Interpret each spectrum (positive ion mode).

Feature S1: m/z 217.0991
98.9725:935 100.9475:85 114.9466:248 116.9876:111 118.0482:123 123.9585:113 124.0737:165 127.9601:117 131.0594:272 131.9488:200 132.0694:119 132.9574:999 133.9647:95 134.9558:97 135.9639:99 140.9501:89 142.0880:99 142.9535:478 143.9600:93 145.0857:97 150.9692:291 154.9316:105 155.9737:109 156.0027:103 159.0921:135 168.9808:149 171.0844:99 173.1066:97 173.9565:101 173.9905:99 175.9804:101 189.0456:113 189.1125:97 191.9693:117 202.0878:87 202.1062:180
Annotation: Unassigned. Eluted at 51 s.

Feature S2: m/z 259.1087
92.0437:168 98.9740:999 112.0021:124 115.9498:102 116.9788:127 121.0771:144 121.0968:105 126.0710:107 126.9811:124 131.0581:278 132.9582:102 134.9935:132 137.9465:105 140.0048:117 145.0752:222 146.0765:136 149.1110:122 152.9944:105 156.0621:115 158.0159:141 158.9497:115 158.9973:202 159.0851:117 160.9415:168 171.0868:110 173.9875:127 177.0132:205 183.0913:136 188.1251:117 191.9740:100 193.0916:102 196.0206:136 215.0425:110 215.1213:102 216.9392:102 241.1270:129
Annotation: Losses from the precursor: CO2 to 215.1213. Eluted at 151 s.

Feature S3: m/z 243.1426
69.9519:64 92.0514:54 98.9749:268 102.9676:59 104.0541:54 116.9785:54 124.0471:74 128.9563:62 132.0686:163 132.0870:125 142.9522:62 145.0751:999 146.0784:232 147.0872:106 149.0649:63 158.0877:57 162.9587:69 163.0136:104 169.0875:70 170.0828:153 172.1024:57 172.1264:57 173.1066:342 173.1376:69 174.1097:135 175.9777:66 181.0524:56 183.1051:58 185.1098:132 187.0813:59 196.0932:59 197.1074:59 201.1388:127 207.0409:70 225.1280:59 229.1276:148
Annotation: Ranked ion formulas (unconfirmed): C10H19N4O3+ (score 0.52, explains 55%). Top candidate: [M+H]+ of C10H18N4O3. Under C10H19N4O3+: main product ions: 229.1276 C9H17N4O3+, 187.0813 C6H11N4O3+, 170.0828 C8H12NO3+, 147.0872 C4H11N4O2+, 145.0751 C9H9N2+. Eluted at 184 s.

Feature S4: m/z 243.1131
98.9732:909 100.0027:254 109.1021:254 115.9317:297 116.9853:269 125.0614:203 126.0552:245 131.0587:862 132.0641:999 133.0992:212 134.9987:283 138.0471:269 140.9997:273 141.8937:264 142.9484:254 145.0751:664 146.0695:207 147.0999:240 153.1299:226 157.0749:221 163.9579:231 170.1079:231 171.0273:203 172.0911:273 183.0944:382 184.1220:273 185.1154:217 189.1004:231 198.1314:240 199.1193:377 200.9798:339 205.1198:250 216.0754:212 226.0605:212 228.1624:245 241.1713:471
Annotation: Losses from the precursor: C2H4O2 to 183.0944. Eluted at 238 s.

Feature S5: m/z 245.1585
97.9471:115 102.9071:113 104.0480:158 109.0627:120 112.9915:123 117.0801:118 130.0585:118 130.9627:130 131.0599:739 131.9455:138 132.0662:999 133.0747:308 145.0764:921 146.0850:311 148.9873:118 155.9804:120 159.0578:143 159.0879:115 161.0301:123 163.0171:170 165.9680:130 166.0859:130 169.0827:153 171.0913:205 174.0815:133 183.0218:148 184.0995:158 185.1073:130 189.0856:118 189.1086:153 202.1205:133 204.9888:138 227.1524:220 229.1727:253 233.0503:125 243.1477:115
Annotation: Ranked ion formulas (unconfirmed): C10H21N4O3+ (score 0.14, explains 60%). Eluted at 242 s.

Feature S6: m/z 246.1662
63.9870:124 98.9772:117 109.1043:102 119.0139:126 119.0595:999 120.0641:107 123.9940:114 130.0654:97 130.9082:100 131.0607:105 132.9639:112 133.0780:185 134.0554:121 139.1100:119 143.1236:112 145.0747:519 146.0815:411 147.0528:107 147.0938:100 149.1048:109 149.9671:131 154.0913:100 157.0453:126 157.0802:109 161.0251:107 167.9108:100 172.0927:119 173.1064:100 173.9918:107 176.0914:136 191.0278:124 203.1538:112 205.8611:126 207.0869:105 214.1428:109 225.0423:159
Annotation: Losses from the precursor: CH4O to 214.1428. Ranked ion formulas (unconfirmed): C12H24NO4+ (score 0.15, explains 45%). Eluted at 355 s.

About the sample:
Instrument: impact
Study design: Marine sea surface water and sea spray aerosol samples were collected over a period of weeks in a mesocosm-type study (CAICE). Surface water was extracted on C18 or carbon (CARB) solid-phase filters and compared with aerosol samples by LC-MS.
Extract: aerosol headspace collection
Material: sea spray aerosol
Method: injection 10 uL
Data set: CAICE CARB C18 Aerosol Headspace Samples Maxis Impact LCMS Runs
